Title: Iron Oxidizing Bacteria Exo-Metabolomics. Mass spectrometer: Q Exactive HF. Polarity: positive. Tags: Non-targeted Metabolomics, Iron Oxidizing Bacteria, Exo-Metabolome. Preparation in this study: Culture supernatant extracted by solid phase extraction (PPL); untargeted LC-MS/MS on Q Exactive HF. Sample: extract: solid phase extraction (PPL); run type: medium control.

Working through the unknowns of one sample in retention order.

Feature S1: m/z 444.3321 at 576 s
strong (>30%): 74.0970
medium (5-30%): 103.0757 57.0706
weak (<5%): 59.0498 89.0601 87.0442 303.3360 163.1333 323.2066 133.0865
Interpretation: Tentative composition C24H46NO6+.
Peaks:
  57.0706 C4H9+
  59.0498 C3H7O+
  74.0970 C4H12N+
  103.0757 C5H11O2+

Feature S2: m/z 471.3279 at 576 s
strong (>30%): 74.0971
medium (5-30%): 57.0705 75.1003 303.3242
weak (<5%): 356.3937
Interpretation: Fragments with one fitting formula: 74.0971 C4H12N+, 57.0705 C4H9+.

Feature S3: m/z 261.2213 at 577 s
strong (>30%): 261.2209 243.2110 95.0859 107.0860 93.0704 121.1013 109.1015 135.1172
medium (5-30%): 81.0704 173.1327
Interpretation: A weak lead: FA 18:3, C18H30O2, [M+H-H2O]+.
Peaks:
  81.0704 C6H9+ (loss of C12H20O)
  93.0704 C7H9+ (loss of C11H20O)
  95.0859 C7H11+ (loss of C11H18O)
  107.0860 C8H11+ (loss of C10H18O)
  109.1015 C8H13+ (loss of C10H16O)
  121.1013 C9H13+ (loss of C9H16O)
  135.1172 C10H15+ (loss of C8H14O)
  173.1327 C13H17+ (loss of C5H12O)
  243.2110 C18H27+ (loss of H2O)
  261.2209 precursor

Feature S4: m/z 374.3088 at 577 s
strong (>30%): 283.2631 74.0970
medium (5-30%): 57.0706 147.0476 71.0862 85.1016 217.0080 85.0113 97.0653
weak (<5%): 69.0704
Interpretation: Fragments with one fitting formula: 97.0653 C6H9O+, 85.1016 C6H13+, 74.0970 C4H12N+, 71.0862 C5H11+, 57.0706 C4H9+.

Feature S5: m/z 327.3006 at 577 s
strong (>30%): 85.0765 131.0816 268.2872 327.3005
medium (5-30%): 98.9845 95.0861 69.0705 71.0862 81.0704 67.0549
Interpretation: Fragments with one fitting formula: 131.0816 C5H11N2O2+, 95.0861 C7H11+, 85.0765 C4H9N2+, 81.0704 C6H9+, 71.0862 C5H11+, 69.0705 C5H9+.

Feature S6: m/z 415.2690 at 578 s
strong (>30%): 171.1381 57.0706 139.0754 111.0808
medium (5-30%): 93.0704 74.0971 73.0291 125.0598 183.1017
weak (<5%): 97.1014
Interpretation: Tentative composition C22H39O7+.
Peaks:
  57.0706 C4H9+
  73.0291 C3H5O2+
  93.0704 C7H9+
  111.0808 C7H11O+
  125.0598 C7H9O2+
  139.0754 C8H11O2+
  171.1381 C10H19O2+
  183.1017 C10H15O3+

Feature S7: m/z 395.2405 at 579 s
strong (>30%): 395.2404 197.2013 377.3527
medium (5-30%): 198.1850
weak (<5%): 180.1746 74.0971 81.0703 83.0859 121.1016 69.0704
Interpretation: Tentative composition C20H36NaO6+. Another ion of the same compound would help confirm this.

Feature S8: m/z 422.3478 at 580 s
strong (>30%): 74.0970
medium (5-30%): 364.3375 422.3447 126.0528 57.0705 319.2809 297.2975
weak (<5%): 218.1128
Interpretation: Candidate ion formulas, none certain: C22H48NO6+ (score 0.62, explains 50%). Fragments with one fitting formula: 74.0970 C4H12N+, 57.0705 C4H9+.
